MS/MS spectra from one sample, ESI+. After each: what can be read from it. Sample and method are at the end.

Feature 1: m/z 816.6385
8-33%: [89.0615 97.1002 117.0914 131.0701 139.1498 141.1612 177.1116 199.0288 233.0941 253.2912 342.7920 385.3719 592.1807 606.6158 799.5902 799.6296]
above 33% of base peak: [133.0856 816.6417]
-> Tentative composition C42H90NO13+. The call may need more than this one scan. Retention time: 8.7 min.

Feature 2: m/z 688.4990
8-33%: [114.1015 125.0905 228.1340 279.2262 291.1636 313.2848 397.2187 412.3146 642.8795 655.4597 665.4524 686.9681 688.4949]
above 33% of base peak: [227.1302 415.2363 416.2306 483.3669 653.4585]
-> Precursor loses H2O + NH3 to 653.4585. By mass alone: 114.1015 C5H12N3+. Retention time: 8.5 min.

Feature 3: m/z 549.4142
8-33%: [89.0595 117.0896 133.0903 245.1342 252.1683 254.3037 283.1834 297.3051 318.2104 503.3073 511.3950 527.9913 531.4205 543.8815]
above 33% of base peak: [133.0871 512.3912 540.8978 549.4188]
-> By mass alone: 89.0595 C4H9O2+. Retention time: 8.5 min.

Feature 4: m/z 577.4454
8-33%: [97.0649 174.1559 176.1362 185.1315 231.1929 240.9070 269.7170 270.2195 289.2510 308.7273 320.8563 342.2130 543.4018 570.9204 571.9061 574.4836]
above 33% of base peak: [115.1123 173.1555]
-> Tentative composition C35H61O6+. A better scan would help confirm this. Some main peaks are unassigned, so the spectrum may be mixed. Retention time: 8.9 min.

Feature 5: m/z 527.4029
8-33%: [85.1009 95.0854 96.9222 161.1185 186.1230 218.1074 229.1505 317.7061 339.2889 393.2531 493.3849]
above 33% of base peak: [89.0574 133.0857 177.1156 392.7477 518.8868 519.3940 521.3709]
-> By mass alone: 95.0854 C7H11+, 85.1009 C6H13+. Retention time: 8.6 min.

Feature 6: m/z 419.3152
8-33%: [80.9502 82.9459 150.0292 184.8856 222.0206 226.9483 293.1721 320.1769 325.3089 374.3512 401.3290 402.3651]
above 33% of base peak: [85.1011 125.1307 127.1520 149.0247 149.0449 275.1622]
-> Fragment formulas: 275.1622 C17H23O3+, 85.1011 C6H13+. C26H43O4+; most likely C26H42O4 as [M+H]+. No structure assigned. Some main peaks are unassigned, so the spectrum may be mixed. Retention time: 9.1 min.

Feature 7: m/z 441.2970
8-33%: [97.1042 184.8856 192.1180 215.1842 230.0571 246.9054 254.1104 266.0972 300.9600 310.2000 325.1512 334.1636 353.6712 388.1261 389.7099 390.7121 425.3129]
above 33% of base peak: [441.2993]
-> Tentative composition C26H42NaO4+. Another ion of the same compound would help confirm this. Some main peaks are unassigned, so the spectrum may be mixed. Retention time: 9.1 min.

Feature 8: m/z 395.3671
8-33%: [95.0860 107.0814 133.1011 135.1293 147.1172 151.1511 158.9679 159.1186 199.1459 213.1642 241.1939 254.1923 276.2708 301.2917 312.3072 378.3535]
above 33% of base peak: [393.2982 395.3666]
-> Tentative composition C29H47+. A better scan would help confirm this. Retention time: 8.7 min.

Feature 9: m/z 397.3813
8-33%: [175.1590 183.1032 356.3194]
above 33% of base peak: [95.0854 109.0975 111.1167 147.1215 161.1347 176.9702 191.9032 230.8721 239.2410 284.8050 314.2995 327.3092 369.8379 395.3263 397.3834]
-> By mass alone: 111.1167 C8H15+, 95.0854 C7H11+. Retention time: 8.6 min.

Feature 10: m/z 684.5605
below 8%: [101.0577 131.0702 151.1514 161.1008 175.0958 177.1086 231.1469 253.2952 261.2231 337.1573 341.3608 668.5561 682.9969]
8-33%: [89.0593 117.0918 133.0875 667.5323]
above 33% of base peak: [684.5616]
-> Precursor loses NH3 to 667.5323. Tentative composition C36H78NO10+. Retention time: 8.8 min.

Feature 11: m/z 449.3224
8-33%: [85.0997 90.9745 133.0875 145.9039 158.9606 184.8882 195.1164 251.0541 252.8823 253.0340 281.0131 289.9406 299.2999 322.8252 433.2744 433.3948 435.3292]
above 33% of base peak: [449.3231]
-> Tentative composition C25H46NaO5+. Another ion of the same compound would help confirm this. Some main peaks are unassigned, so the spectrum may be mixed. Retention time: 8.5 min.

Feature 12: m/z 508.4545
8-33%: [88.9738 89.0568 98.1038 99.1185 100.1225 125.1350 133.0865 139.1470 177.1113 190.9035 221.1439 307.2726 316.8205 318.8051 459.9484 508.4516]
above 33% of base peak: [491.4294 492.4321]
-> Precursor loses NH3 to 491.4294. Composition C28H62NO6+; not identified further. A better scan would help confirm this. Some main peaks are unassigned, so the spectrum may be mixed. Retention time: 8.9 min.

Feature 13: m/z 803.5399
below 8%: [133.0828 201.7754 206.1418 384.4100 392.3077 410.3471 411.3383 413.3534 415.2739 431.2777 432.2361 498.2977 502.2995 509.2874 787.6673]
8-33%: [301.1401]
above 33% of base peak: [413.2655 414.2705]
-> Tentative composition C48H76NaO8+. Likely class: Steroids and steroid derivatives. (p = 0.78). Retention time: 8.7 min.

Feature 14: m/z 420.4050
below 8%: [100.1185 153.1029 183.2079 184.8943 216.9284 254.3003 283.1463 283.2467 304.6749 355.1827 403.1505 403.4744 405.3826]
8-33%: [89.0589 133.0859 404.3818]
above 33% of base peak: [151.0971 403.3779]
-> Precursor loses NH3 to 403.3779. Tentative composition C24H54NO4+. A better scan would help confirm this. (p = 0.72). Retention time: 8.9 min.
Candidates for C24H50O4 [M+NH4]+, with the chance of each: 2-[2-(2-octadecoxyethoxy)ethoxy]ethanol, CCCCCCCCCCCCCCCCCCOCCOCCOCCO: 0.28 | other: 0.72

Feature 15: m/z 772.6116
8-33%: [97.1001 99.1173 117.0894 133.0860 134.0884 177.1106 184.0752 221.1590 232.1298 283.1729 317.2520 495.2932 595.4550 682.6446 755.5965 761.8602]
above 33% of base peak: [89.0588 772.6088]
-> By mass alone: 99.1173 C7H15+, 97.1001 C7H13+, 89.0588 C4H9O2+. Retention time: 8.7 min.

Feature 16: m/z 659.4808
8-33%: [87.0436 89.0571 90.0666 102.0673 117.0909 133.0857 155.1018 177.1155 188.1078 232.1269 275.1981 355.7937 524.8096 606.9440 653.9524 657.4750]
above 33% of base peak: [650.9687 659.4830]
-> By mass alone: 87.0436 C4H7O2+. Retention time: 8.5 min.

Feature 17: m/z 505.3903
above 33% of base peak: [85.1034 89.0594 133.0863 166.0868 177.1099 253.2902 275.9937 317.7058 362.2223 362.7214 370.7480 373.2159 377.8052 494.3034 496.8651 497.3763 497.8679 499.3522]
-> Tentative composition C31H53O5+. Some main peaks are unassigned, so the spectrum may be mixed. Retention time: 8.6 min.

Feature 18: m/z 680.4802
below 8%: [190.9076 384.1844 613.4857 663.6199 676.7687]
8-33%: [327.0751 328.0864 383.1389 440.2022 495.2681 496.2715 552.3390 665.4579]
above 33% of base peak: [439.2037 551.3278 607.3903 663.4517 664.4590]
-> Precursor loses NH3 to 663.4517. [M+NH4]+ of C42H63O4P, probably Tris(2,4-di-tert-butylphenyl)phosphate, CC(C)(C)c1ccc(OP(=O)(Oc2ccc(C(C)(C)C)cc2C(C)(C)C)Oc2ccc(C(C)(C)C)cc2C(C)(C)C)c(C(C)(C)C)c1. Likely class: Organic phosphoric acids and derivatives. (p = 0.78). Retention time: 9.0 min.
Candidates for C42H63O4P [M+NH4]+, with the chance of each: Tris(2,4-di-tert-butylphenyl)phosphate, CC(C)(C)c1ccc(OP(=O)(Oc2ccc(C(C)(C)C)cc2C(C)(C)C)Oc2ccc(C(C)(C)C)cc2C(C)(C)C)c(C(C)(C)C)c1: 0.78 | other: 0.22

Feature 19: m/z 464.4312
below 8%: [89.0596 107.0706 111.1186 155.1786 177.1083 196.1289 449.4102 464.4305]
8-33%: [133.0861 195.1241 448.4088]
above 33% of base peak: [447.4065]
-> Precursor loses NH3 to 447.4065. [M+NH4]+ of C26H54O5; a weak lead is 2-[2-[2-(2-octadecoxyethoxy)ethoxy]ethoxy]ethanol, CCCCCCCCCCCCCCCCCCOCCOCCOCCOCCO or something close to it. Likely class: Organooxygen compounds. (p = 0.55). Retention time: 8.9 min.
Candidates for C26H54O5 [M+NH4]+, with the chance of each: 2-[2-[2-(2-octadecoxyethoxy)ethoxy]ethoxy]ethanol, CCCCCCCCCCCCCCCCCCOCCOCCOCCOCCO: 0.55 | other: 0.45

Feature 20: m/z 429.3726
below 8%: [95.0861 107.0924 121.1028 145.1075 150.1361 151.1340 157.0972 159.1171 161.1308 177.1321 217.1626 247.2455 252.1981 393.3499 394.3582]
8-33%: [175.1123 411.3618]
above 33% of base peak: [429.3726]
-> Precursor loses H2O to 411.3618, 2 H2O to 393.3499. Fragment formulas: 411.3618 C29H47O+, 175.1123 C12H15O+. Composition C29H49O2+; not identified further. Retention time: 8.9 min.

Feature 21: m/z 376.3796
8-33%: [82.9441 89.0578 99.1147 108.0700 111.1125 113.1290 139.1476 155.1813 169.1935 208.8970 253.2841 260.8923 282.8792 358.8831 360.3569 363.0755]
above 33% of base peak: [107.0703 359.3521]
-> Precursor loses NH3 to 359.3521. Tentative composition C22H50NO3+. A better scan would help confirm this. (p = 0.72). Retention time: 8.9 min.
Candidates for C22H46O3 [M+NH4]+, with the chance of each: 2-(2-octadecoxyethoxy)ethanol, CCCCCCCCCCCCCCCCCCOCCOCCO: 0.24 | other: 0.76

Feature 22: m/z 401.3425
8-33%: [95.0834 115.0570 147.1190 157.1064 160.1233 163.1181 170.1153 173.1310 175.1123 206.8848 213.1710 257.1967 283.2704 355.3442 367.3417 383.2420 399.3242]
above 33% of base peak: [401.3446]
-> Tentative composition C27H45O2+. Some main peaks are unassigned, so the spectrum may be mixed. Retention time: 8.4 min.

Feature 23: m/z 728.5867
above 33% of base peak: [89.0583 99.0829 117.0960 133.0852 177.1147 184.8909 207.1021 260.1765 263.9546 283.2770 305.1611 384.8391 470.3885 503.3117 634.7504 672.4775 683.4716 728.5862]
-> Tentative composition C38H82NO11+. A better scan would help confirm this. Some main peaks are unassigned, so the spectrum may be mixed. Retention time: 8.8 min.

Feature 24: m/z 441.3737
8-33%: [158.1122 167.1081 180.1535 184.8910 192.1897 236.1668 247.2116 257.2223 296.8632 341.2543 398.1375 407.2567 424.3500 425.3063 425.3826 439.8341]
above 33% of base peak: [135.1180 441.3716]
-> Tentative composition C30H49O2+. A better scan would help confirm this. Some main peaks are unassigned, so the spectrum may be mixed. Retention time: 8.4 min.

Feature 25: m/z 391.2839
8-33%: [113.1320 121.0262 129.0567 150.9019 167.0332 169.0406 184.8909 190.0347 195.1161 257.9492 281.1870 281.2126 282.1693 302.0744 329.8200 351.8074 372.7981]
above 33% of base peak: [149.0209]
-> Tentative composition C24H39O4+. Some main peaks are unassigned, so the spectrum may be mixed. Retention time: 8.7 min.

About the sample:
Species: Homo sapiens
Instrument: maXis
This injection: method: C18 positive ESI, maXis Q-TOF; clinical group: healthy; time: week 6.5; treatment: common beauty products applied; material: skin swab, Foot
Title: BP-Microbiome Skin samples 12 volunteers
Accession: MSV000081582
